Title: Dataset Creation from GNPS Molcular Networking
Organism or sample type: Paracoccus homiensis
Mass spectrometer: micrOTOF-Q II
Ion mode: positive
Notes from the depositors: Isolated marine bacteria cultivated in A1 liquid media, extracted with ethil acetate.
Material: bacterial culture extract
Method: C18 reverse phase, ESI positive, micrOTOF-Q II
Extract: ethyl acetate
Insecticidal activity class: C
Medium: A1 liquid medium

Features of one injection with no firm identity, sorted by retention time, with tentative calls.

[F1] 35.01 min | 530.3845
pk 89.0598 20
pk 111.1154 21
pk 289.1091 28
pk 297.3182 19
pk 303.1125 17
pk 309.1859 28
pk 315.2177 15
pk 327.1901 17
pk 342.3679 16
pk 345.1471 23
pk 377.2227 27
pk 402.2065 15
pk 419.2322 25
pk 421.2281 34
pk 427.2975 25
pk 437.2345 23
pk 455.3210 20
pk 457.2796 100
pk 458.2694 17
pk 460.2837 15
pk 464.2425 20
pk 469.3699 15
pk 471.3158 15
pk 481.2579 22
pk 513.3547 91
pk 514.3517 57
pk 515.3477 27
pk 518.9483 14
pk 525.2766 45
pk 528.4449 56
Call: Best ion formula, uncertain: C32H52NO5+.

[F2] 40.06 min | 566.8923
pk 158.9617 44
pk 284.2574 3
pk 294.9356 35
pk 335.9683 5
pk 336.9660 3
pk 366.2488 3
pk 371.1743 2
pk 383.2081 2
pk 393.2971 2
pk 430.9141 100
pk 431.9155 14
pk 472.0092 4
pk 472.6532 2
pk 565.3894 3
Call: Reads as inorganic or metal-containing ion.

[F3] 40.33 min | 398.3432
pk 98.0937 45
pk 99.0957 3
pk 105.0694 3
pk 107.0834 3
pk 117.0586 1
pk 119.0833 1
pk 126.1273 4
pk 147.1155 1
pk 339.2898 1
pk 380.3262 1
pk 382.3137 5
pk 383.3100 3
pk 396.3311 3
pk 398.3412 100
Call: Fragments with one fitting formula: 126.1273 C8H16N+, 105.0694 C8H9+. Formula: undetermined. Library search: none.

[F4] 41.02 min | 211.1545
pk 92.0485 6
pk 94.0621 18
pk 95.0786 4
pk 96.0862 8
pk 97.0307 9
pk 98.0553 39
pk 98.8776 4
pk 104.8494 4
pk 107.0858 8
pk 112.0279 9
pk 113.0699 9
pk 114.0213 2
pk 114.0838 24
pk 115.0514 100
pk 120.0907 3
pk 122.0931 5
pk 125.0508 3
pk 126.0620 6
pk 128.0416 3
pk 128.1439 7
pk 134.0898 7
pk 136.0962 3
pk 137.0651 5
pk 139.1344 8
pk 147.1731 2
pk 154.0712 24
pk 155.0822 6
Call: Fragments with one fitting formula: 113.0699 C5H9N2O+, 92.0485 C6H6N+. Formula: undetermined. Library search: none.

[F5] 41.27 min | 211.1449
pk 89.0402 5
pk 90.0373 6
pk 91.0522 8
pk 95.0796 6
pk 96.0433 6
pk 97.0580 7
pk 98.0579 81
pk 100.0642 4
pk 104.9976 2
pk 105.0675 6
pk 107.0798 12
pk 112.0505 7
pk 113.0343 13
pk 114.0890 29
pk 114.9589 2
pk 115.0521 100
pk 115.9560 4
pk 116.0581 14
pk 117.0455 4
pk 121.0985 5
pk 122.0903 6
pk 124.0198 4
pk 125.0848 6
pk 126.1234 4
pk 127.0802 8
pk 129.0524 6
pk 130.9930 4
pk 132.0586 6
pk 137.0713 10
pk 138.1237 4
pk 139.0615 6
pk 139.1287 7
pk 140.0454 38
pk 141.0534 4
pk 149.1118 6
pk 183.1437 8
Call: Best ion formula, uncertain: C11H19N2O2+. The call may need more than this one scan. Much of the strong signal is not assigned to this ion.

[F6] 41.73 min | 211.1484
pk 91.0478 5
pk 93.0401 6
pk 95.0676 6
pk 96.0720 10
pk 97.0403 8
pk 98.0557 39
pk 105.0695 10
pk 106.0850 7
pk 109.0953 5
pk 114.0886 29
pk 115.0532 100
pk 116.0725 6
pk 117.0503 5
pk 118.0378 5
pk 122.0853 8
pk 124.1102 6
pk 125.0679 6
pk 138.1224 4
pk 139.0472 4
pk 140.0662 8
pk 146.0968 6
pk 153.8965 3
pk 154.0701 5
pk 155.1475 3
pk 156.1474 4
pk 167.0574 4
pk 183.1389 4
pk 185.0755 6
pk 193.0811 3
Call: Fragments with one fitting formula: 115.0532 C9H7+, 105.0695 C8H9+. Formula: undetermined. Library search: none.

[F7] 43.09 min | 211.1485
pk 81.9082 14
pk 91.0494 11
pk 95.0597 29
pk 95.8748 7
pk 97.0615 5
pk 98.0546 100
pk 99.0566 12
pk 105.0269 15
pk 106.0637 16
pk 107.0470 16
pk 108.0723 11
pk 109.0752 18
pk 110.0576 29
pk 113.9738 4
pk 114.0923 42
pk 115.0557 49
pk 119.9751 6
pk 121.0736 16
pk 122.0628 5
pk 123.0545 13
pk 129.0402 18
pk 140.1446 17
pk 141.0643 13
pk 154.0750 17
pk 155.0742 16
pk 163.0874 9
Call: Formula: undetermined. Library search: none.

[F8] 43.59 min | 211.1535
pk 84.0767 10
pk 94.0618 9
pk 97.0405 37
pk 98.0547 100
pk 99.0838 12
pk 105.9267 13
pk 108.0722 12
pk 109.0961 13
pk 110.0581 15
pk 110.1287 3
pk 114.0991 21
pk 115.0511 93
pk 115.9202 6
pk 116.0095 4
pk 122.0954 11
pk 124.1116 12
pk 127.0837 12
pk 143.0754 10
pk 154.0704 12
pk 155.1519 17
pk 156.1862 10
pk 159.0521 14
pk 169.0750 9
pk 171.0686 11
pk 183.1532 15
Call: Fragments with one fitting formula: 124.1116 C8H14N+, 122.0954 C8H12N+. Formula: undetermined. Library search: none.

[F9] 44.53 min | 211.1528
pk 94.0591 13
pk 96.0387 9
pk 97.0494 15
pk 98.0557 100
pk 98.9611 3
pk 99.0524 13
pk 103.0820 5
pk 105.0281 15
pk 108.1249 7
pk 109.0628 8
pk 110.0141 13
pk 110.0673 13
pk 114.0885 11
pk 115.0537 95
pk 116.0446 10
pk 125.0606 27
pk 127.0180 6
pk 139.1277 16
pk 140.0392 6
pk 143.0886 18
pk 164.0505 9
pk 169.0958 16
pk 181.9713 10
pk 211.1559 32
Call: Mass differences fit C5H8 to 143.0886. Fragments with one fitting formula: 97.0494 C3H5N4+. Formula: undetermined. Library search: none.

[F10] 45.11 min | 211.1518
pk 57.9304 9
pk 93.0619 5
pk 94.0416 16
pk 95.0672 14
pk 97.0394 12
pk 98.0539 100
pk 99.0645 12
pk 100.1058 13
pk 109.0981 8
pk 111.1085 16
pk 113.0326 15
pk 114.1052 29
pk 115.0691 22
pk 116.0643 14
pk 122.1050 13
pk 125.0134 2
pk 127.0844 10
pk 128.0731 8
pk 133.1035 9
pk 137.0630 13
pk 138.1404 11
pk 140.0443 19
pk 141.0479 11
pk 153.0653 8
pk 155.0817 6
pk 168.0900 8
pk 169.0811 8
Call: Formula: undetermined. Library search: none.
